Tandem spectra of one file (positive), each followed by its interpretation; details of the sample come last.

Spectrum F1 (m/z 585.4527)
1) 67.0549 : 9 <C5H7+>
2) 81.0705 : 17 <C6H9+>
3) 93.0704 : 9 <C7H9+>
4) 95.0860 : 16 <C7H11+>
5) 107.0859 : 9 <C8H11+>
6) 109.1015 : 14 <C8H13+>
7) 119.0858 : 8 <C9H11+>
8) 121.1012 : 13 <C9H13+>
9) 123.1169 : 10 <C9H15+>
10) 133.1013 : 11 <C10H13+>
11) 135.1170 : 13 <C10H15+>
12) 145.1011 : 9 <C11H13+>
13) 147.1169 : 12 <C11H15+>
14) 159.1168 : 8 <C12H15+>
15) 215.1797 : 8 <C16H23+>
16) 233.1901 : 8 <C16H25O+>
17) 307.2263 : 11 <C19H31O3+>
18) 309.2429 : 9 <C19H33O3+>
19) 335.2587 : 13 <C21H35O3+>
20) 493.4041 : 10 <C34H53O2+>
21) 567.4390 : 14 <C37H59O4+>
22) 585.4510 : 100 <C37H61O5+ (precursor)>
Interpretation: Tentative composition C37H61O5+. Retention 8.5 min.

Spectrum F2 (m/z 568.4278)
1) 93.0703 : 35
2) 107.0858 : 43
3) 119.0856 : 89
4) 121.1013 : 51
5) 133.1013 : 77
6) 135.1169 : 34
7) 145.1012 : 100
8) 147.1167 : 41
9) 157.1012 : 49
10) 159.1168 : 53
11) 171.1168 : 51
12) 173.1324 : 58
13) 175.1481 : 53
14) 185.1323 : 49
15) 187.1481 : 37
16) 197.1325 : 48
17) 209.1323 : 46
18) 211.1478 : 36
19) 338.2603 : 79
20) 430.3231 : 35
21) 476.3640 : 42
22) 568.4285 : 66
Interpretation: By mass alone: 173.1324 C13H17+, 171.1168 C13H15+, 159.1168 C12H15+, 157.1012 C12H13+, 147.1167 C11H15+, 145.1012 C11H13+, 135.1169 C10H15+, 133.1013 C10H13+, 121.1013 C9H13+, 119.0856 C9H11+, 107.0858 C8H11+, 93.0703 C7H9+. Formula candidates: C36H59NO2P+ (score 0.14, explains 100%). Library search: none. Retention 8.5 min.

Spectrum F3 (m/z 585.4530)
1) 67.0550 : 9 <C5H7+>
2) 81.0704 : 13 <C6H9+>
3) 93.0703 : 8 <C7H9+>
4) 95.0860 : 15 <C7H11+>
5) 109.1017 : 12 <C8H13+>
6) 119.0854 : 8 <C9H11+>
7) 121.1014 : 16 <C9H13+>
8) 123.1171 : 10 <C9H15+>
9) 133.1014 : 13 <C10H13+>
10) 135.1169 : 13 <C10H15+>
11) 145.1015 : 9 <C11H13+>
12) 147.1169 : 13 <C11H15+>
13) 149.1325 : 8
14) 159.1167 : 10 <C12H15+>
15) 173.1325 : 8 <C13H17+>
16) 259.2054 : 8 <C18H27O+>
17) 307.2264 : 11 <C19H31O3+>
18) 309.2431 : 8 <C19H33O3+>
19) 335.2581 : 11 <C21H35O3+>
20) 493.4048 : 12 <C34H53O2+>
21) 567.4400 : 11 <C37H59O4+>
22) 585.4512 : 100 <C37H61O5+ (precursor)>
Interpretation: Tentative composition C37H61O5+. Retention 8.5 min.

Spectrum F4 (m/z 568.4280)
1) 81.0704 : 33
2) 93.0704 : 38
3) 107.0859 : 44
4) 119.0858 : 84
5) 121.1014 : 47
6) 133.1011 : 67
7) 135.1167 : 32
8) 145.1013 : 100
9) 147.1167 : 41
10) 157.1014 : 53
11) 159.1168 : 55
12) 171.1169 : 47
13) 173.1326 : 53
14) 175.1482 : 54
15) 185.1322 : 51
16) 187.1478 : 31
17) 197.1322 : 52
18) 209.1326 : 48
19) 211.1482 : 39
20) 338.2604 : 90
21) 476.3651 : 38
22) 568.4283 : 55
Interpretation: By mass alone: 173.1326 C13H17+, 171.1169 C13H15+, 159.1168 C12H15+, 157.1014 C12H13+, 147.1167 C11H15+, 145.1013 C11H13+, 135.1167 C10H15+, 133.1011 C10H13+, 121.1014 C9H13+, 119.0858 C9H11+, 107.0859 C8H11+, 93.0704 C7H9+, 81.0704 C6H9+. Formula candidates: C36H59NO2P+ (score 0.14, explains 100%). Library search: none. Retention 8.5 min.

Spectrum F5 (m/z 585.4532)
1) 67.0548 : 10 <C5H7+>
2) 81.0705 : 15 <C6H9+>
3) 93.0704 : 10 <C7H9+>
4) 95.0861 : 15 <C7H11+>
5) 107.0856 : 9 <C8H11+>
6) 109.1017 : 15 <C8H13+>
7) 119.0855 : 8 <C9H11+>
8) 121.1014 : 16 <C9H13+>
9) 133.1013 : 13 <C10H13+>
10) 135.1168 : 14 <C10H15+>
11) 145.1011 : 9 <C11H13+>
12) 147.1167 : 14 <C11H15+>
13) 159.1168 : 9 <C12H15+>
14) 161.1321 : 8
15) 173.1326 : 9 <C13H17+>
16) 233.1897 : 7 <C16H25O+>
17) 307.2269 : 12 <C19H31O3+>
18) 309.2415 : 8 <C19H33O3+>
19) 335.2582 : 9 <C21H35O3+>
20) 493.4072 : 8
21) 567.4426 : 15 <C37H59O4+>
22) 585.4512 : 100 <C37H61O5+ (precursor)>
Interpretation: Tentative composition C37H61O5+. Retention 8.5 min.

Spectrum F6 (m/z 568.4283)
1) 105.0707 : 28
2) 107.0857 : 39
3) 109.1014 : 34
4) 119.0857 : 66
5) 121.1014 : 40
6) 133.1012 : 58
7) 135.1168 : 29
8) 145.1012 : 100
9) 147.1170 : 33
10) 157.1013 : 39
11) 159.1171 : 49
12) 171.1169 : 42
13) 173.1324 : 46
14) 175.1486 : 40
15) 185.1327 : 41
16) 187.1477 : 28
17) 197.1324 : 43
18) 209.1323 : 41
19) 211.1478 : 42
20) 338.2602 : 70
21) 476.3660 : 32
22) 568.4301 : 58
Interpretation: By mass alone: 173.1324 C13H17+, 171.1169 C13H15+, 159.1171 C12H15+, 157.1013 C12H13+, 147.1170 C11H15+, 145.1012 C11H13+, 135.1168 C10H15+, 133.1012 C10H13+, 121.1014 C9H13+, 119.0857 C9H11+, 109.1014 C8H13+, 107.0857 C8H11+, 105.0707 C8H9+. Formula candidates: C36H59NO2P+ (score 0.12, explains 100%). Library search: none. Retention 8.5 min.

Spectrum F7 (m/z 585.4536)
1) 67.0549 : 9 <C5H7+>
2) 79.0547 : 8 <C6H7+>
3) 81.0705 : 16 <C6H9+>
4) 93.0703 : 10 <C7H9+>
5) 95.0860 : 19 <C7H11+>
6) 107.0859 : 9 <C8H11+>
7) 109.1015 : 16 <C8H13+>
8) 119.0854 : 10 <C9H11+>
9) 121.1013 : 14 <C9H13+>
10) 133.1010 : 15 <C10H13+>
11) 135.1167 : 16 <C10H15+>
12) 145.1011 : 11 <C11H13+>
13) 147.1168 : 13 <C11H15+>
14) 149.1324 : 9
15) 159.1169 : 10 <C12H15+>
16) 173.1326 : 8 <C13H17+>
17) 261.2202 : 9
18) 307.2276 : 13 <C19H31O3+>
19) 335.2580 : 11 <C21H35O3+>
20) 493.4034 : 9 <C34H53O2+>
21) 567.4398 : 17 <C37H59O4+>
22) 585.4516 : 100 <C37H61O5+ (precursor)>
Interpretation: Tentative composition C37H61O5+. Retention 8.6 min.

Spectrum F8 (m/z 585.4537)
1) 69.0705 : 7 <C5H9+>
2) 81.0704 : 13 <C6H9+>
3) 93.0704 : 8 <C7H9+>
4) 95.0861 : 14 <C7H11+>
5) 107.0857 : 7 <C8H11+>
6) 109.1014 : 11 <C8H13+>
7) 121.1012 : 15 <C9H13+>
8) 123.1167 : 7 <C9H15+>
9) 131.0856 : 9 <C10H11+>
10) 133.1016 : 14 <C10H13+>
11) 135.1168 : 17 <C10H15+>
12) 145.1015 : 9 <C11H13+>
13) 147.1167 : 15 <C11H15+>
14) 149.1324 : 8
15) 159.1171 : 10 <C12H15+>
16) 161.1328 : 7
17) 215.1791 : 7 <C16H23+>
18) 233.1900 : 7 <C16H25O+>
19) 335.2582 : 11 <C21H35O3+>
20) 493.4040 : 12 <C34H53O2+>
21) 567.4410 : 13 <C37H59O4+>
22) 585.4513 : 100 <C37H61O5+ (precursor)>
Interpretation: Tentative composition C37H61O5+. Retention 8.6 min.

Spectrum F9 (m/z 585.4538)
1) 81.0704 : 11 <C6H9+>
2) 95.0862 : 13 <C7H11+>
3) 109.1015 : 9 <C8H13+>
4) 119.0860 : 9 <C9H11+>
5) 121.1014 : 15 <C9H13+>
6) 123.1169 : 9 <C9H15+>
7) 131.0853 : 8 <C10H11+>
8) 133.1013 : 12 <C10H13+>
9) 135.1167 : 13 <C10H15+>
10) 147.1167 : 10 <C11H15+>
11) 149.1324 : 11
12) 159.1174 : 8 <C12H15+>
13) 173.1324 : 9 <C13H17+>
14) 215.1791 : 7 <C16H23+>
15) 307.2281 : 12 <C19H31O3+>
16) 309.2445 : 9
17) 335.1593 : 11
18) 335.2027 : 13
19) 335.2579 : 11 <C21H35O3+>
20) 493.4042 : 10 <C34H53O2+>
21) 567.4377 : 10
22) 585.4510 : 100 <C37H61O5+ (precursor)>
Interpretation: Tentative composition C37H61O5+. Retention 8.6 min.

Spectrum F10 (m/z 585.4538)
1) 81.0705 : 17 <C6H9+>
2) 82.9337 : 8
3) 93.0704 : 7 <C7H9+>
4) 95.0859 : 17 <C7H11+>
5) 109.1017 : 9 <C8H13+>
6) 119.0858 : 10 <C9H11+>
7) 121.1014 : 18 <C9H13+>
8) 123.1167 : 10 <C9H15+>
9) 133.1012 : 14 <C10H13+>
10) 135.1171 : 9 <C10H15+>
11) 147.1163 : 9 <C11H15+>
12) 159.1168 : 10 <C12H15+>
13) 173.1326 : 8 <C13H17+>
14) 215.1801 : 8 <C16H23+>
15) 217.1947 : 7 <C16H25+>
16) 307.2269 : 12 <C19H31O3+>
17) 335.1671 : 25
18) 335.2109 : 9
19) 335.2588 : 9 <C21H35O3+>
20) 493.4024 : 9 <C34H53O2+>
21) 567.4380 : 17
22) 585.4512 : 100 <C37H61O5+ (precursor)>
Interpretation: Tentative composition C37H61O5+. Confidence 0.78. Retention 8.6 min.

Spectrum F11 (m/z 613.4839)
1) 67.0549 : 6 <C5H7+>
2) 81.0704 : 14 <C6H9+>
3) 95.0857 : 14 <C7H11+>
4) 107.0858 : 6 <C8H11+>
5) 109.1015 : 10 <C8H13+>
6) 123.1171 : 9 <C9H15+>
7) 133.1013 : 8 <C10H13+>
8) 135.1168 : 11 <C10H15+>
9) 145.1011 : 9 <C11H13+>
10) 161.1313 : 7
11) 167.0204 : 6
12) 187.1488 : 10 <C14H19+>
13) 259.2059 : 16 <C18H27O+>
14) 261.2227 : 19 <C18H29O+>
15) 301.6841 : 7
16) 335.1737 : 30
17) 335.2571 : 19 <C21H35O3+>
18) 337.2735 : 18 <C21H37O3+>
19) 529.3838 : 8
20) 539.4478 : 15 <C36H59O3+>
21) 595.4704 : 13 <C39H63O4+>
22) 613.4825 : 100 <C39H65O5+ (precursor)>
Interpretation: Tentative composition C39H65O5+. Confidence 0.86. Retention 8.6 min.

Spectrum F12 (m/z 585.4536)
1) 81.0703 : 9 <C6H9+>
2) 83.0856 : 7 <C6H11+>
3) 93.0703 : 8 <C7H9+>
4) 95.0858 : 10 <C7H11+>
5) 107.0865 : 10 <C8H11+>
6) 109.1017 : 14 <C8H13+>
7) 121.1016 : 9 <C9H13+>
8) 121.8933 : 6
9) 123.8914 : 7
10) 125.0356 : 6
11) 133.1009 : 8 <C10H13+>
12) 135.1171 : 9 <C10H15+>
13) 149.1337 : 7
14) 161.1326 : 8
15) 187.1476 : 8 <C14H19+>
16) 276.7042 : 8
17) 307.2235 : 9
18) 335.1908 : 28
19) 335.2554 : 11
20) 493.4044 : 13 <C34H53O2+>
21) 567.4431 : 15 <C37H59O4+>
22) 585.4513 : 100 <C37H61O5+ (precursor)>
Interpretation: Ion formula C37H61O5+; adduct and structure open. This scan alone may not settle the call. Confidence 0.94. Retention 8.6 min.

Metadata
Organism: Aralia nudicaulis
Acquired on: Orbitrap Fusion
Sample: setting: botanical garden, adult live plants; material: stem
Data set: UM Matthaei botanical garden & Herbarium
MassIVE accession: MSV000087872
